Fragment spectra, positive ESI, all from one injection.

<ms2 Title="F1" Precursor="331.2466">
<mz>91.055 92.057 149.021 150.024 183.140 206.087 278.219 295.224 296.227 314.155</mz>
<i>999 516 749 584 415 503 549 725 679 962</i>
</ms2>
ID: Best ion formula, uncertain: C18H35O5+. Some main peaks are unassigned, so the spectrum may be mixed. RT = 0.2 min

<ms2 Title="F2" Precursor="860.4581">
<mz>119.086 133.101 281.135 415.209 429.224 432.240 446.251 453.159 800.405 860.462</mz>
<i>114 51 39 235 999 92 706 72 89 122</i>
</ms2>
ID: Fragments with one fitting formula: 133.101 C10H13+, 119.086 C9H11+. Formula: undetermined. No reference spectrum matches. RT = 0.8 min

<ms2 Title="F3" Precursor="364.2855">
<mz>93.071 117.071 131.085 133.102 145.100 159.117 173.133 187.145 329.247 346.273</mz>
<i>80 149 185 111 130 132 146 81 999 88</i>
<assignment>"C7H9+" "C9H9+" "C10H11+" "C10H13+" "C11H13+" "C12H15+" "C13H17+" "" "C22H33O2+ loss of H2O + NH3" "C22H36NO2+ loss of H2O"</assignment>
</ms2>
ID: Best ion formula, uncertain: C22H38NO3+. Confidence 0.79. RT = 0.9 min

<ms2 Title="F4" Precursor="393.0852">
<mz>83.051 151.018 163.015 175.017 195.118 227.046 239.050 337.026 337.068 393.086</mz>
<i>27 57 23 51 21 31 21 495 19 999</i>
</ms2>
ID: Losses from the precursor: C4H8 to 337.026. Formula candidates: C16H17N4O6S+ (score 0.26, explains 69%). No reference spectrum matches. RT = 0.9 min

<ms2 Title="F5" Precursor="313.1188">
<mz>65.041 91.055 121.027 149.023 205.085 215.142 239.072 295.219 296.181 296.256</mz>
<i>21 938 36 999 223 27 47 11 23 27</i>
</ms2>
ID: Fragments with one fitting formula: 91.055 C7H7+. Commonly read as 91.055 (benzyl or tropylium), though other structures fit. Formula candidates: C15H22O5P+ (score 0.57, explains 71%); C17H17N2O4+ (score 0.14, explains 72%). The first would be C15H21O5P as [M+H]+. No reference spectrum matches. RT = 1.1 min

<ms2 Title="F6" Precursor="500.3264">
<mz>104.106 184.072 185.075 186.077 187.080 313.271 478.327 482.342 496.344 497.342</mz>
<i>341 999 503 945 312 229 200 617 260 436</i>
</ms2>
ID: Fragments with one fitting formula: 104.106 C5H14NO+. Commonly read as 104.106 (choline), though other structures fit. Formula: undetermined. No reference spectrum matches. RT = 1.6 min

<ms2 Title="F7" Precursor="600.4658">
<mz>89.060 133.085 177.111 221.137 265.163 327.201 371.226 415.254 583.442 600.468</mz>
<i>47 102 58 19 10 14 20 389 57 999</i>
<assignment>"C4H9O2+" "C6H13O3+" "" "" "" "" "C16H35O9+" "C18H39O10+" "C30H63O10+ loss of NH3" "C30H66NO10+ (precursor)"</assignment>
</ms2>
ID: Likely Polidocanol, CCCCCCCCCCCCOCCOCCOCCOCCOCCOCCOCCOCCOCCO or a close isomer (C30H62O10, [M+NH4]+). Confidence 0.85. RT = 1.6 min.
Possible structures for C30H62O10 [M+NH4]+ (probability): Polidocanol, CCCCCCCCCCCCOCCOCCOCCOCCOCCOCCOCCOCCOCCO 0.85 | something else 0.15

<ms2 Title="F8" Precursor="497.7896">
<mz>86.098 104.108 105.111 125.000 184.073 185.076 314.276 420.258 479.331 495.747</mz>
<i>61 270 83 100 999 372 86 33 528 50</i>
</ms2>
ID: Fragments with one fitting formula: 104.108 C5H14NO+, 86.098 C5H12N+. Commonly read as 104.108 (choline), though other structures fit. Formula: undetermined. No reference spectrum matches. RT = 1.7 min

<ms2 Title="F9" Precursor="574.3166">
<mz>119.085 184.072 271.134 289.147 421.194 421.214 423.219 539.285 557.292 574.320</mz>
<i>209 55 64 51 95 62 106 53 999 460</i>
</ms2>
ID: Losses from the precursor: NH3 to 557.292. Fragments with one fitting formula: 119.085 C9H11+. Formula: undetermined. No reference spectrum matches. RT = 1.8 min

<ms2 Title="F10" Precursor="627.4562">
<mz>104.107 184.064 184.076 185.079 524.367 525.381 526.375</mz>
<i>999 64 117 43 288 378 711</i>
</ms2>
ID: Fragments with one fitting formula: 104.107 C5H14NO+. Commonly read as 104.107 (choline), though other structures fit. Formula candidates: C34H63N2O8+ (score 0.28, explains 95%). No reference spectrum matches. RT = 2.4 min

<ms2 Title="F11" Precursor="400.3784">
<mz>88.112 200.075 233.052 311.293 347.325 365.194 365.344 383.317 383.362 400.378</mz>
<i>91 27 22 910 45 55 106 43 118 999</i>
<assignment>"C5H14N+" "" "" "C20H39O2+ loss of C4H11NO" "" "" "C24H45O2+ loss of H2O + NH3" "" "" "C24H50NO3+ (precursor)"</assignment>
</ms2>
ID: Best ion formula, uncertain: C24H50NO3+. Confidence 0.72. RT = 3.0 min.
Possible structures for C24H50NO3 [M]+ (probability): 2-hydroxyethyl-dimethyl-(2-octadecanoyloxyethyl)azanium, CCCCCCCCCCCCCCCCCC(=O)OCC[N+](C)(C)CCO 0.14 | something else 0.86

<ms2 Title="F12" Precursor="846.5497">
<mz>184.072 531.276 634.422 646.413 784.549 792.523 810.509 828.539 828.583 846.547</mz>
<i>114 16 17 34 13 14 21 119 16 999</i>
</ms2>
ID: Losses from the precursor: H2O to 828.539, 3 H2O to 792.523. Formula: undetermined. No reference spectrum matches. RT = 3.0 min

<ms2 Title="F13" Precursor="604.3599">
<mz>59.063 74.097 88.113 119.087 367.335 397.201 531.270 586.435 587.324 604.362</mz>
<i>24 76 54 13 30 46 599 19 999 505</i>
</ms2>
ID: Fragments with one fitting formula: 88.113 C5H14N+, 74.097 C4H12N+. Formula candidates: C30H55NO9P+ (score 0.31, explains 91%). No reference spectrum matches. RT = 3.1 min

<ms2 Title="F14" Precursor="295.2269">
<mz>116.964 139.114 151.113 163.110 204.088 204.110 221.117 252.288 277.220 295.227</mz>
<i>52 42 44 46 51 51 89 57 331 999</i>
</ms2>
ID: Fragments with one fitting formula: 151.113 C10H15O+. Formula: undetermined. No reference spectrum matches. RT = 3.3 min

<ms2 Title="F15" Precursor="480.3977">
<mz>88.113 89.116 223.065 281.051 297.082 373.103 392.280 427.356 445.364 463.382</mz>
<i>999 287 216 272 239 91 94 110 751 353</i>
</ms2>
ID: Losses from the precursor: H2O + NH3 to 445.364. Fragments with one fitting formula: 88.113 C5H14N+. Formula: undetermined. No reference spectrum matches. RT = 4.0 min

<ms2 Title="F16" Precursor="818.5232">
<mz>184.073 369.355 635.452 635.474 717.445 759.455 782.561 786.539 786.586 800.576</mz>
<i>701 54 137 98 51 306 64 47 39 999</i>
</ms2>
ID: Best ion formula, uncertain: C44H78NNaO9P+. Another ion of the same compound would help confirm this. RT = 4.1 min

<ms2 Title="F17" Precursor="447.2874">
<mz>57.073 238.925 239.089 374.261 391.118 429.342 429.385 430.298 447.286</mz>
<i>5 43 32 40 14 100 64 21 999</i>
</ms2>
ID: Best ion formula, uncertain: C28H40NaO3+. Another ion of the same compound would help confirm this. RT = 4.3 min

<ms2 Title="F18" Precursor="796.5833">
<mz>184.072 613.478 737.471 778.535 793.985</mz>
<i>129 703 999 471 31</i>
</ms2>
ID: Best ion formula, uncertain: C45H83NO8P+. The call may need more than this one scan. RT = 4.4 min

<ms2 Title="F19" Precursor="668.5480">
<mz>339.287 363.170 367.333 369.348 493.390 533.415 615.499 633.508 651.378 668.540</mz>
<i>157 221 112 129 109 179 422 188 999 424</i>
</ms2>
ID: Best ion formula, uncertain: C39H74NO7+. RT = 5.2 min

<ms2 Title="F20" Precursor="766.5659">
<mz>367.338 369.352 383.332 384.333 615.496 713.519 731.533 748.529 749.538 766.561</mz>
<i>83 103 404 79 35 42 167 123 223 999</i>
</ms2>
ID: Losses from the precursor: NH3 to 749.538, H2O + NH3 to 731.533. Formula: undetermined. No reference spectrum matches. RT = 5.2 min

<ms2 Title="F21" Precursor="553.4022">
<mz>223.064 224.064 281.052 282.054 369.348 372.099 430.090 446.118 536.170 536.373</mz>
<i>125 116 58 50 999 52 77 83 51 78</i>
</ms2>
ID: Formula candidates: C31H57N2O4S+ (score 0.18, explains 67%). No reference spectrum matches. RT = 5.3 min

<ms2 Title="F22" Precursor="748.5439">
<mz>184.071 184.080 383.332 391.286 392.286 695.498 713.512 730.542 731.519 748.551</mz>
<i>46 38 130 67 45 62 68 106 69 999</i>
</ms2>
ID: Losses from the precursor: NH3 to 731.519, H2O + NH3 to 713.512. Formula candidates: C42H74N3O8+ (score 0.33, explains 94%). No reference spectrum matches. RT = 5.4 min

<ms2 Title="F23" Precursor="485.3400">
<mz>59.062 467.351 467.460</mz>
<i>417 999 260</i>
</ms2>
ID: Best ion formula, uncertain: C29H50KO3+. Another ion of the same compound would help confirm this. RT = 5.6 min

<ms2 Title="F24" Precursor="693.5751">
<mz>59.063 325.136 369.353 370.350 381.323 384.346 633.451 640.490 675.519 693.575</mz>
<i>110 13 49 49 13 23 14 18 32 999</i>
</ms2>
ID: Best ion formula, uncertain: C41H77N2O6+. Another ion of the same compound would help confirm this. RT = 6.0 min

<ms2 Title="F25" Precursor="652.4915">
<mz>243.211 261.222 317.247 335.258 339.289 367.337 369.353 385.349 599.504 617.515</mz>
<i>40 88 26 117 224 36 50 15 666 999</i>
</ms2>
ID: Best ion formula, uncertain: C41H66NO5+. Another ion of the same compound would help confirm this. Some main peaks are unassigned, so the spectrum may be mixed. RT = 6.0 min

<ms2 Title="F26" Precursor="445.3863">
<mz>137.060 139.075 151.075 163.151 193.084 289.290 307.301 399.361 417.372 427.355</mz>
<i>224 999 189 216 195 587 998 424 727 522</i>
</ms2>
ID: Formula: undetermined. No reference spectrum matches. RT = 6.7 min

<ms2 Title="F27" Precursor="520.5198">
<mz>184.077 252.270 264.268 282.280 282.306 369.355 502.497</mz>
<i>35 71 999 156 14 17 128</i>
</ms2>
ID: Formula candidates: C33H66N3O+ (score 0.10, explains 75%). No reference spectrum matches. RT = 6.9 min

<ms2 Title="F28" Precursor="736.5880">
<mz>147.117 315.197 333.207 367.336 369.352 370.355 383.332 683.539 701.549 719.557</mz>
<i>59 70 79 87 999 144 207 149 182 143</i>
<assignment>"C11H15+" "C20H27O3+" "C20H29O4+" "C27H43+" "C27H45+" "" "C27H43O+" "C47H71O3+ loss of 2 H2O + NH3" "C47H73O4+ loss of H2O + NH3" "C47H75O5+ loss of NH3"</assignment>
</ms2>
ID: Best ion formula, uncertain: C47H78NO5+. A better scan would help confirm this. Confidence 0.73. RT = 7.0 min

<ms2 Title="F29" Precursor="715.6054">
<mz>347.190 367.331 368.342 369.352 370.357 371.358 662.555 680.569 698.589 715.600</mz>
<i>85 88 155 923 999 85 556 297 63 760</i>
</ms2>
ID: Losses from the precursor: H2O + NH3 to 680.569. Formula: undetermined. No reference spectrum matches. RT = 7.6 min

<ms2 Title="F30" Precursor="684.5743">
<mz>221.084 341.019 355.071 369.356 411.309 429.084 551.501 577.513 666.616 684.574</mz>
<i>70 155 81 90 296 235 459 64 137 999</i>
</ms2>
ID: Best ion formula, uncertain: C40H78NO7+. A better scan would help confirm this. RT = 8.0 min

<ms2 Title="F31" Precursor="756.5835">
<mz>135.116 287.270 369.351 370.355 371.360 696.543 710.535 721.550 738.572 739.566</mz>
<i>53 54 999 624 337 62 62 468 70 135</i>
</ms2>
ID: Losses from the precursor: H2O + NH3 to 721.550. Formula: undetermined. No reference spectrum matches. RT = 8.4 min

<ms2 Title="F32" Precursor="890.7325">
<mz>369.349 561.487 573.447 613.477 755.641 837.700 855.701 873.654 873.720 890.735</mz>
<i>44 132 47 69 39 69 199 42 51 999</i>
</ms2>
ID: Best ion formula, uncertain: C54H98NO8+. What was isolated is the M+2 isotope of that ion. RT = 8.4 min

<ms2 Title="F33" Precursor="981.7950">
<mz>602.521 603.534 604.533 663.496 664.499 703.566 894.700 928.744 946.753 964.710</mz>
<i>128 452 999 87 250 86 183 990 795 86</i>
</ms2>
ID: Best ion formula, uncertain: C57H110N2O8P+. RT = 8.6 min

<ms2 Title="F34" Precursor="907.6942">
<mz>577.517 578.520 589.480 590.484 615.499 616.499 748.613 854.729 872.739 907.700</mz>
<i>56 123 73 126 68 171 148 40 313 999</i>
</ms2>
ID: Ion formula C55H96NaO8+; adduct and structure open. Another ion of the same compound would help confirm this. RT = 8.7 min

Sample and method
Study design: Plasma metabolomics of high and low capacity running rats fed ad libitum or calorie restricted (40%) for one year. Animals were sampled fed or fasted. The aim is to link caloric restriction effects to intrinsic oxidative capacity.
This injection: run type: pooled QC; method: reversed phase LC-QTOF
Title: Metabolomics Workbench ST000758 - GNPS - Effects of caloric restriction in HCR/LCR rats
